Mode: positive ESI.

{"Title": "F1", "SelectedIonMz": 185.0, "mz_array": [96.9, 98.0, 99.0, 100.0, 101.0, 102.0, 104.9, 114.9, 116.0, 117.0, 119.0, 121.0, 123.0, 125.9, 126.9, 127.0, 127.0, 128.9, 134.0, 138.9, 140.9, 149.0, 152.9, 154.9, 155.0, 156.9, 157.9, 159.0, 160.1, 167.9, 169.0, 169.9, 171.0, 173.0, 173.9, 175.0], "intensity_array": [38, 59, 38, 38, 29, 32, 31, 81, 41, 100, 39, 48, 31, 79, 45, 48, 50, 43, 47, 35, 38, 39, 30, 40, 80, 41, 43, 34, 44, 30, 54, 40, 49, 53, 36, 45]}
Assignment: Reads as inorganic or metal-containing ion. RT 13.4 min.

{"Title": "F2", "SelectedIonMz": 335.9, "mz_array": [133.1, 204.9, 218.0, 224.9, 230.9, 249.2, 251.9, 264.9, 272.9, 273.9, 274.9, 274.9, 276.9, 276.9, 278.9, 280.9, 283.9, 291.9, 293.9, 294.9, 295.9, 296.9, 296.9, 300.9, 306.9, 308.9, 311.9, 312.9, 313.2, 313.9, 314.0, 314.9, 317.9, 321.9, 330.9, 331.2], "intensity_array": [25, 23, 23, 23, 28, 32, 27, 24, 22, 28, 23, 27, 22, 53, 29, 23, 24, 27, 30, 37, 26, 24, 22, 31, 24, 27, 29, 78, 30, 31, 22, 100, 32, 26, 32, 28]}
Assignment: Reads as inorganic or metal-containing ion. RT 13.9 min.

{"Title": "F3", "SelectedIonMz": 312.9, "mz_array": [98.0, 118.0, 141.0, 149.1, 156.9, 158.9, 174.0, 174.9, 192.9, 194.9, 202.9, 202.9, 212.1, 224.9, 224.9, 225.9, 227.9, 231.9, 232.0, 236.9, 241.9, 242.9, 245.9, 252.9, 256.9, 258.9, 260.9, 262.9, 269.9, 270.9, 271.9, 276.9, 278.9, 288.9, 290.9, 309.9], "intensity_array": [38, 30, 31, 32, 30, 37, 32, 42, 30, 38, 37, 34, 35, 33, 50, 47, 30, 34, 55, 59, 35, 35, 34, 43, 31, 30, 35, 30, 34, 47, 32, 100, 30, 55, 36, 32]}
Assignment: Reads as inorganic or metal-containing ion. RT 13.8 min.

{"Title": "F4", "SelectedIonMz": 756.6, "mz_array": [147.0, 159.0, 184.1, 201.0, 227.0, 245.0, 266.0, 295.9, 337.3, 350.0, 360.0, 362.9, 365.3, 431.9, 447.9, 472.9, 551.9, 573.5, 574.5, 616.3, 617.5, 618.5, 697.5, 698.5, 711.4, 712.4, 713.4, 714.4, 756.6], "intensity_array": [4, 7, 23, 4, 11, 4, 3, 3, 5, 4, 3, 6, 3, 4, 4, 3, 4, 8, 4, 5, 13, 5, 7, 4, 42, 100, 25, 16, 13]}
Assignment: Tentative composition C42H79NO8P+. RT 12.9 min.

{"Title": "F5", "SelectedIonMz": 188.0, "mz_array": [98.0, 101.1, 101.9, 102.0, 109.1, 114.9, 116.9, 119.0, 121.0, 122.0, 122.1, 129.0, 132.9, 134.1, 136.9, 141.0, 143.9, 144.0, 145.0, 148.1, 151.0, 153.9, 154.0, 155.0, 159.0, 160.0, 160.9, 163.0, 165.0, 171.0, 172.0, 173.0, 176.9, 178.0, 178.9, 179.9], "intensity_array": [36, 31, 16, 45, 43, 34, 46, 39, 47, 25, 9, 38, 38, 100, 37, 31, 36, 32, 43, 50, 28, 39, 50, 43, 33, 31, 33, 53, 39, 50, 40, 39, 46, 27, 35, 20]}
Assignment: Reads as inorganic or metal-containing ion. RT 13.7 min.

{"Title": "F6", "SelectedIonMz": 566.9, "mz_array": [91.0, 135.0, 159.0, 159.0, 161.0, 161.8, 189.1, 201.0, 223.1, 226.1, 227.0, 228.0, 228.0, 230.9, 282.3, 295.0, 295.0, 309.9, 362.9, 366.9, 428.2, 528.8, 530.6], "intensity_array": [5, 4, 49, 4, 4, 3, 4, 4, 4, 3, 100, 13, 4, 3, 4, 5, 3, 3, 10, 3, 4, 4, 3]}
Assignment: Reads as inorganic or metal-containing ion. RT 12.8 min.

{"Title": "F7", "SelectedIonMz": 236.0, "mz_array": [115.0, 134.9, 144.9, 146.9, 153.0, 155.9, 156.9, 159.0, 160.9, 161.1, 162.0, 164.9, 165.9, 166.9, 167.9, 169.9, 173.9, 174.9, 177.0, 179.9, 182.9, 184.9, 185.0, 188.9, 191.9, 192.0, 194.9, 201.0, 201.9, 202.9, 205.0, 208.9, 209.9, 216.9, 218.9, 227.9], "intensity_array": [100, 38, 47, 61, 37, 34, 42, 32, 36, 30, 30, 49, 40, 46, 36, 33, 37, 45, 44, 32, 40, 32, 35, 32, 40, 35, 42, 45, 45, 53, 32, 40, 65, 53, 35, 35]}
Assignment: Reads as inorganic or metal-containing ion. RT 13.5 min.

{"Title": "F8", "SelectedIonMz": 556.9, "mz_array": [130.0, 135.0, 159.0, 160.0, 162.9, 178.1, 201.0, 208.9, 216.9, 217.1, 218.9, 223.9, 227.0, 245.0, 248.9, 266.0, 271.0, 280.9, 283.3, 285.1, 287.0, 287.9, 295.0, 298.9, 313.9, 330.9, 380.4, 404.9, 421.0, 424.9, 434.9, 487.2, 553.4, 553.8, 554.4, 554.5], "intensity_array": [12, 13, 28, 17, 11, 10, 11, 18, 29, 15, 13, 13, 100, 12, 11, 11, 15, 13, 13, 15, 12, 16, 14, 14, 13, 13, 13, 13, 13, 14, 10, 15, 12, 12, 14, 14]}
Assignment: Reads as inorganic or metal-containing ion. RT 13.1 min.

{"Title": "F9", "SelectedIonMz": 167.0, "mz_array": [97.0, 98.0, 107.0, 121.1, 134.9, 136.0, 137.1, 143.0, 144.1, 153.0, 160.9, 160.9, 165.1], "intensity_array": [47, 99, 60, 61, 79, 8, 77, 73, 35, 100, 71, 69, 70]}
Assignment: Reads as inorganic or metal-containing ion. RT 13.7 min.

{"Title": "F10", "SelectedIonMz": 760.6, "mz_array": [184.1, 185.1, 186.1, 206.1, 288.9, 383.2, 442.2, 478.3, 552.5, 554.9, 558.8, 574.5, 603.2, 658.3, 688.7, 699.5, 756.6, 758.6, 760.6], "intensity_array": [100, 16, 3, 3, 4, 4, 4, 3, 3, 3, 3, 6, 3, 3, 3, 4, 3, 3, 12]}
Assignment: [M+H]+ of PC 34:1, C42H82NO8P. A better scan would help confirm this. RT 13.3 min.

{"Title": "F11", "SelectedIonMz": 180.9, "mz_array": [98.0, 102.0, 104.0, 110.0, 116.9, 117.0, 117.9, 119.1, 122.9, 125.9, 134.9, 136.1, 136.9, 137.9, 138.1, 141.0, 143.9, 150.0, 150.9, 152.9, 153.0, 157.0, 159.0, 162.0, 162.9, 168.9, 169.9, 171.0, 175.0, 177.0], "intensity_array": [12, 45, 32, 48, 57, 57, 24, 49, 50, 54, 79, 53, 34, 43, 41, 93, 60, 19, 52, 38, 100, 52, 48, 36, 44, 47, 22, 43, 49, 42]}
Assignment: Reads as inorganic or metal-containing ion. RT 13.4 min.

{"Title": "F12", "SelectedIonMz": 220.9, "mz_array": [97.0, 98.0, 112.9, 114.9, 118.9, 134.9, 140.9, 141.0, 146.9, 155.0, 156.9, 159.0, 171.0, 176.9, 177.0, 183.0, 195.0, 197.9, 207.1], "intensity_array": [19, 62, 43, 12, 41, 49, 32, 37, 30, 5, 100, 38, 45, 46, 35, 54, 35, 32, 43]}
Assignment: Reads as inorganic or metal-containing ion. RT 13.2 min.

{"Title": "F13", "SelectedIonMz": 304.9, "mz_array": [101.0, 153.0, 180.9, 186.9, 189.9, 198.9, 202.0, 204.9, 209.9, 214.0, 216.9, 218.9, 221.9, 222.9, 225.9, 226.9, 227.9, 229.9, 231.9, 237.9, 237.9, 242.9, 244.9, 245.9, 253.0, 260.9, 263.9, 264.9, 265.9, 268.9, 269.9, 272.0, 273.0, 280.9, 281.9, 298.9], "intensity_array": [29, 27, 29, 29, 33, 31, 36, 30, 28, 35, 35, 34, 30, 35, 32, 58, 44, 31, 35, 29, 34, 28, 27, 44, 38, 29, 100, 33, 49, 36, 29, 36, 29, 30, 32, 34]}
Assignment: Reads as inorganic or metal-containing ion. RT 13.7 min.

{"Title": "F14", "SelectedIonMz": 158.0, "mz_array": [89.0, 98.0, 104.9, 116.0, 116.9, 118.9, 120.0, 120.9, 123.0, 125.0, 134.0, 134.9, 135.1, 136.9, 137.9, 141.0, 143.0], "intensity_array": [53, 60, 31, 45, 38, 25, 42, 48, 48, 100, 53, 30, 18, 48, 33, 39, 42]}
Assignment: Reads as inorganic or metal-containing ion. RT 13.7 min.

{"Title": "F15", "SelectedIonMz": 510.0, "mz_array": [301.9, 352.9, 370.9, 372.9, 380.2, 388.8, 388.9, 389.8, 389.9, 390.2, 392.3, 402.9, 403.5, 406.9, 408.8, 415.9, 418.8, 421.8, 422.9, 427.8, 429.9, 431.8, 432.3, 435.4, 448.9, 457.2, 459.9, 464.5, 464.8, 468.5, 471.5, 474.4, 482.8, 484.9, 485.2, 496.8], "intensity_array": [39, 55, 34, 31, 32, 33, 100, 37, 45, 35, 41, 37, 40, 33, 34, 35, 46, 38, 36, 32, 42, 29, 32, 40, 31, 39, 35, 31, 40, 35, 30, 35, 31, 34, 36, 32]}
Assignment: Reads as inorganic or metal-containing ion. RT 13.9 min.

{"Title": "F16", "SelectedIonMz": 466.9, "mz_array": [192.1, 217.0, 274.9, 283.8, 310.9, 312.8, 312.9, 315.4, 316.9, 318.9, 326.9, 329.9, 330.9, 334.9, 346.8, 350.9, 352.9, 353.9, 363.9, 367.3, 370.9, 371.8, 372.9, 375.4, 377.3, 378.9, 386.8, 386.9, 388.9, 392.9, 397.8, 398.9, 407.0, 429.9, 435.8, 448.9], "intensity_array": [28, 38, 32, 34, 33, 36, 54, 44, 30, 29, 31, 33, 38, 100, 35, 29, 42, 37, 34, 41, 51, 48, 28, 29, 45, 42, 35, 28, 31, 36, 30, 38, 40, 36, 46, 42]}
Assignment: Reads as inorganic or metal-containing ion. RT 13.7 min.

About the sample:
Species: Homo sapiens
MS platform: maXis
Method: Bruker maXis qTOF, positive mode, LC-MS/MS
Material: sputum
Clinical group: cystic fibrosis
Extract: ethyl acetate then methanol
Data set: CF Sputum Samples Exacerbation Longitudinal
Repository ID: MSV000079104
